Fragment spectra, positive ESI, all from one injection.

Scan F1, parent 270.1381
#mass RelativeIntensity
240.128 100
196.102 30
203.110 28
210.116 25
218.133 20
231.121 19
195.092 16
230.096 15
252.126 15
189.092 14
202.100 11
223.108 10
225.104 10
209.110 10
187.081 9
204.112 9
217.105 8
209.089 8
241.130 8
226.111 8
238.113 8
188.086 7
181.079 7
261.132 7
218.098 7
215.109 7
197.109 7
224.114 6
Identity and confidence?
Mass differences fit H2O to 252.126, CH2O to 240.128, C2H4O2 to 210.116. tR 7.8 min.

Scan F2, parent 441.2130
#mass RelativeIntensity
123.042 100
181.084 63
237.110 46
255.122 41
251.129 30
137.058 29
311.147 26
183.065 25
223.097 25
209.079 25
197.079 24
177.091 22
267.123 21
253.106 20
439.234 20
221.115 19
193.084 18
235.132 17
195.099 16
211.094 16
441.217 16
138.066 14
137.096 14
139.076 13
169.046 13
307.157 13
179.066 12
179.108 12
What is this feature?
Likely formula C20H34O9 ([M+Na]+, ion C20H34NaO9+). A better scan would help confirm this. tR 9.4 min.
Annotated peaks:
- 137.096: C9H13O+
- 139.076: C8H11O2+
- 177.091: C11H13O2+
- 179.108: C11H15O2+
- 183.065: C9H11O4+
- 211.094: C9H16NaO4+
- 221.115: C11H18NaO3+
- 223.097: C12H15O4+
- 251.129: C14H19O4+ loss of C6H15NaO5
- 267.123: C14H19O5+ loss of C6H15NaO4
- 311.147: C14H24NaO6+ loss of C6H10O3

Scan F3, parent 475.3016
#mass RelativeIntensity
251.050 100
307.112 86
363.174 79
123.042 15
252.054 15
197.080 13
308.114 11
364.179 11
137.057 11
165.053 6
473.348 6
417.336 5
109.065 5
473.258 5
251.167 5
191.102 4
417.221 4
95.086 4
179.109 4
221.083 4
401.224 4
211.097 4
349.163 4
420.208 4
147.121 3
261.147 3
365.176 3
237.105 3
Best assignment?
Likely formula C28H43O4P ([M+H]+, ion C28H44O4P+). tR 7.9 min.

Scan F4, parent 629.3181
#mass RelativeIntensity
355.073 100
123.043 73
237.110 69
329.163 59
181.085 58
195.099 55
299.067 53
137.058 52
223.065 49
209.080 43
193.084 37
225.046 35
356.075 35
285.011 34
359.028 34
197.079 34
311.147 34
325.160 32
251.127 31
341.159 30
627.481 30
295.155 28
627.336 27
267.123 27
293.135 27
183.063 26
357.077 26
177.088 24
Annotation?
Reads as siloxane background ion. A better scan would help confirm this. tR 8.8 min.

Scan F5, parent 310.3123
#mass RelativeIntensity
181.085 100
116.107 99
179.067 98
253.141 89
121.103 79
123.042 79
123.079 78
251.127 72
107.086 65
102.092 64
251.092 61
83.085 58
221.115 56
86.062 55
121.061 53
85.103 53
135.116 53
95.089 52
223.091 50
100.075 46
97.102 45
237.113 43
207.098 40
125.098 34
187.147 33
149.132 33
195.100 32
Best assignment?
Tentative composition C20H40NO+. A better scan would help confirm this. Some main peaks are unassigned, so the spectrum may be mixed. tR 9.1 min.

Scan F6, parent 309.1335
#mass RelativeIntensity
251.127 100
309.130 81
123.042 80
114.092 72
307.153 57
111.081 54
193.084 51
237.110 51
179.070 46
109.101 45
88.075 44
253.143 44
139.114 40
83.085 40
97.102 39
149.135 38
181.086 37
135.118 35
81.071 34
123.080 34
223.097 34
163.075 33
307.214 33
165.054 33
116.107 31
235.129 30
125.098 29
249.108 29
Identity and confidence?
Tentative composition C14H22NaO6+. A better scan would help confirm this. tR 9.0 min.
Annotated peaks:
- 81.071: C6H9+
- 83.085: C6H11+
- 97.102: C7H13+
- 109.101: C8H13+
- 111.081: C7H11O+ loss of C7H11NaO5
- 123.080: C8H11O+ loss of C6H11NaO5
- 135.118: C10H15+ loss of C4H7NaO6
- 163.075: C10H11O2+ loss of C4H11NaO4
- 223.097: C12H15O4+ loss of C2H7NaO2
- 309.130: C14H22NaO6+ precursor

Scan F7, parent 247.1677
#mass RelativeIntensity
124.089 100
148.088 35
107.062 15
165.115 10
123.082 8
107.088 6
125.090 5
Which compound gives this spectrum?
Tentative composition C12H19N6+. This spectrum alone may not be enough to confirm it. Some main peaks are unassigned, so the spectrum may be mixed. tR 9.0 min.

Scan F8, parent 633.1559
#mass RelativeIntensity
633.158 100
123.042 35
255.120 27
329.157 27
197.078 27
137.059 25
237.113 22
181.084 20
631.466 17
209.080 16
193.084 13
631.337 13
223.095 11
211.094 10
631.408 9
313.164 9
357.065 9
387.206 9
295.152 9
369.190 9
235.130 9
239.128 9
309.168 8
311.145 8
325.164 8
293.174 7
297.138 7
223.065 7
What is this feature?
Formula candidates: C31H30NaO13+ 0.10. tR 8.8 min.

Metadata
Species: Ceratotherium simum simum
Mass spectrometer: maXis
Preparation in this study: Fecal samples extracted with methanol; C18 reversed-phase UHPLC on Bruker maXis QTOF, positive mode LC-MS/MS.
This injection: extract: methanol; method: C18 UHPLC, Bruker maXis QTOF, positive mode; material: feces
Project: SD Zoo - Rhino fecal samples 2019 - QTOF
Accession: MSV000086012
